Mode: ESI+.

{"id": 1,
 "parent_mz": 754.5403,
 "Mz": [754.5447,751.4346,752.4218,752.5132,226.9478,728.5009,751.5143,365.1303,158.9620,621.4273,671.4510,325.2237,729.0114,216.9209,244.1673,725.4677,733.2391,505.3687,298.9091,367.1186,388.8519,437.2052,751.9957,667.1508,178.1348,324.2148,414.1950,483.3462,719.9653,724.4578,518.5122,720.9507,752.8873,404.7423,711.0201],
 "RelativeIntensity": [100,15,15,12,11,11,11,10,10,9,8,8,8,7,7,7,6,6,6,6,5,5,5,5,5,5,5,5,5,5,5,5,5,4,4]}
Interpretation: Ion formula probably C40H77NNaO10+. Another ion of the same compound would help confirm this. Retention 493 s.

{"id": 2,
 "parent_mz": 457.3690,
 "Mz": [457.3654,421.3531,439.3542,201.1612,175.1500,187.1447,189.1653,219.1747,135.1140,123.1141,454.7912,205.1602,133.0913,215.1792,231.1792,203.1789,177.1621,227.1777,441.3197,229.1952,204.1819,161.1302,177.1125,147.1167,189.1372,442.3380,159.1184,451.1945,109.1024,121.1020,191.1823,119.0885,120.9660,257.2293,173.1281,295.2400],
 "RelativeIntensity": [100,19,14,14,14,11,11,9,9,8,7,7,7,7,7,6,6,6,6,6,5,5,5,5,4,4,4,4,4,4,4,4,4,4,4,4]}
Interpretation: Composition C30H49O3+; not identified further. Retention 379 s.

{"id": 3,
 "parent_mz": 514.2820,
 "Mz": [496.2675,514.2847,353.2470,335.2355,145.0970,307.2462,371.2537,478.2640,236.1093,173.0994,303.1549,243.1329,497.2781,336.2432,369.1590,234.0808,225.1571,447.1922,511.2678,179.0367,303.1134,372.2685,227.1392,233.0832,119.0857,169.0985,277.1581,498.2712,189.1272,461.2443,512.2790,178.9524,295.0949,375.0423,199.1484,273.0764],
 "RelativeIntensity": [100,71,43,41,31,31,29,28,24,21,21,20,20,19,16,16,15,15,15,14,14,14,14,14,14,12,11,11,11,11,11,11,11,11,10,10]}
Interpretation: C26H44NO7S+; most likely C26H43NO7S as [M+H]+. No structure assigned. Likely class: Steroids and steroid derivatives. Confidence 0.78. Retention 210 s.
Fragment ions: 514.2847: C26H44NO7S+ precursor; 497.2781: C26H43NO6S+•; 478.2640: C26H40NO5S+; 461.2443: C22H39NO7S+•; 369.1590: C18H27NO5S+•; 353.2470: C24H33O2+; 336.2432: C24H32O+•; 335.2355: C24H31O+; 303.1134: C13H21NO5S+•; 277.1581: C20H21O+; 273.0764: C15H13O5+; 236.1093: C13H18NOS+; 199.1484: C15H19+; 189.1272: C13H17O+; 179.0367: C6H11O4S+; 178.9524: C3HNO6S+•; 173.0994: C9H17OS+; 119.0857: C9H11+
Possible structures for C26H43NO7S [M+H]+ (probability): 7-oxo-taurodeoxycholate, CC(CCC(=O)NCCS(=O)(=O)O)C1CCC2C3C(=O)CC4CC(O)CCC4(C)C3CC(O)C12C: 0.15; other: 0.85

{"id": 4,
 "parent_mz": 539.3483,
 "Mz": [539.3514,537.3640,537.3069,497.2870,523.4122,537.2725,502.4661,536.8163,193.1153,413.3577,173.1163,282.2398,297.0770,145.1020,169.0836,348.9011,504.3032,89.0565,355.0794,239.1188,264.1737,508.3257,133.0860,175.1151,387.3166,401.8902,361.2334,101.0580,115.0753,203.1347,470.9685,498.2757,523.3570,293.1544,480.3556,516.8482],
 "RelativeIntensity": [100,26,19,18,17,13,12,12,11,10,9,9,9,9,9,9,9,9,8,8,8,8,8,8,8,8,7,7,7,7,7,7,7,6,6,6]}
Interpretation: By mass alone: 133.0860 C6H13O3+, 115.0753 C6H11O2+. Retention 435 s.

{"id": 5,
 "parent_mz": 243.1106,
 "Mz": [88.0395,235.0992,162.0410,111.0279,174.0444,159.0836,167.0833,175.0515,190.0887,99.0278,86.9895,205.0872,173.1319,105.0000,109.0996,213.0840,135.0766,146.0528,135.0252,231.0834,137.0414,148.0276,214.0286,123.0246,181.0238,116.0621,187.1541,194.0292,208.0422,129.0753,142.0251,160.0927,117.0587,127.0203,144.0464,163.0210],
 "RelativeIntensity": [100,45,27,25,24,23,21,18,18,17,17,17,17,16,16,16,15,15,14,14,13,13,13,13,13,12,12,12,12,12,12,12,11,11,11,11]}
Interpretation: By mass alone: 88.0395 C3H6NO2+. Retention 223 s.

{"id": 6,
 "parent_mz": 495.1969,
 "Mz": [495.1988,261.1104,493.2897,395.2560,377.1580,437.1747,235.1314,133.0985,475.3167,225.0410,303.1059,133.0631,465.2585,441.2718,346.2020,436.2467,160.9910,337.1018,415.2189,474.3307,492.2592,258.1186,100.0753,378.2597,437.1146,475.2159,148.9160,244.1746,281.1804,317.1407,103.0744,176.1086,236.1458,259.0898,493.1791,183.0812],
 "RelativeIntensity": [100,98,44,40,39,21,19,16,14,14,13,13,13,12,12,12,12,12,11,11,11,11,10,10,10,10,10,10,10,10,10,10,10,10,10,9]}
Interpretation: Ion formula probably C26H32NaO8+. Another ion of the same compound would help confirm this. Retention 251 s.

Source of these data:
Organism or sample type: Homo sapiens
Mass spectrometer: maXis
Material: feces
Project: Danone fermentation study
Repository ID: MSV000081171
